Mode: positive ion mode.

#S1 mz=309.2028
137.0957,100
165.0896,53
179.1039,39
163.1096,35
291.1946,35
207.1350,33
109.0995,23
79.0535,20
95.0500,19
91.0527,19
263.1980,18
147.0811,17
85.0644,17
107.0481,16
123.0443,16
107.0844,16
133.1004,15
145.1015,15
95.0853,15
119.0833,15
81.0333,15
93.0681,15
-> Losses from the precursor: H2O to 291.1946, CH2O2 to 263.1980. Ion formula probably C18H29O4+. A better scan would help confirm this. Eluted at 5.8 min.

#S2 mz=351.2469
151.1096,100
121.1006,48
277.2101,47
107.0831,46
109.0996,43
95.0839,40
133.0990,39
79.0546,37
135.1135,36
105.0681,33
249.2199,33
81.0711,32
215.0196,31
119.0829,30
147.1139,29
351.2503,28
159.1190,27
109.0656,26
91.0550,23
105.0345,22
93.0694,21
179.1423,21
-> By mass alone: 81.0711 C6H9+. Formula: undetermined. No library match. Eluted at 6.3 min.

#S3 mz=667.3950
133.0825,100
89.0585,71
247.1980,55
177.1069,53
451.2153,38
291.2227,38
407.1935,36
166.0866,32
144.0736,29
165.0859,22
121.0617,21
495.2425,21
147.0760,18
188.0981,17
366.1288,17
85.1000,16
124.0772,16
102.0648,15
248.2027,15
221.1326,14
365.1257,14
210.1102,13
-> By mass alone: 147.0760 C5H11N2O3+, 89.0585 C4H9O2+, 85.1000 C6H13+. Commonly read as 89.0585 (polyethylene glycol unit), though other structures fit. Formula: undetermined. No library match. Eluted at 6.9 min.

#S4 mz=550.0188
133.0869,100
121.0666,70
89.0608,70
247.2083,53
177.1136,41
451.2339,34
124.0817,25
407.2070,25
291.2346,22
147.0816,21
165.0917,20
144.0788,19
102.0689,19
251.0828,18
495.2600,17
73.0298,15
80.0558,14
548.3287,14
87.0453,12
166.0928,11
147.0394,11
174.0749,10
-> By mass alone: 89.0608 C4H9O2+, 87.0453 C4H7O2+, 73.0298 C3H5O2+. Commonly read as 89.0608 (polyethylene glycol unit), though other structures fit. Formula: undetermined. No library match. Eluted at 6.9 min.

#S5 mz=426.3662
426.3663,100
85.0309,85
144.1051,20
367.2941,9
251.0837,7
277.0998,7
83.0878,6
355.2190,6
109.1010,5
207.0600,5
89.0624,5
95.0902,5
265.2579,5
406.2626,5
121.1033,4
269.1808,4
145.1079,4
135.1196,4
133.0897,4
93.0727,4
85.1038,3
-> Losses from the precursor: C3H9N to 367.2941. By mass alone: 121.1033 C9H13+, 85.0309 C4H5O2+, 83.0878 C6H11+. Formula: undetermined. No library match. Eluted at 7.4 min.

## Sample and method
Organism or sample type: Homo sapiens
Instrument: maXis
Preparation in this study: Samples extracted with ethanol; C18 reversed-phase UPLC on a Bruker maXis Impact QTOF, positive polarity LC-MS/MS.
Material: feces
Method: C18 RP-UPLC maXis Impact positive mode
Clinical group: healthy late preterm infant
Repository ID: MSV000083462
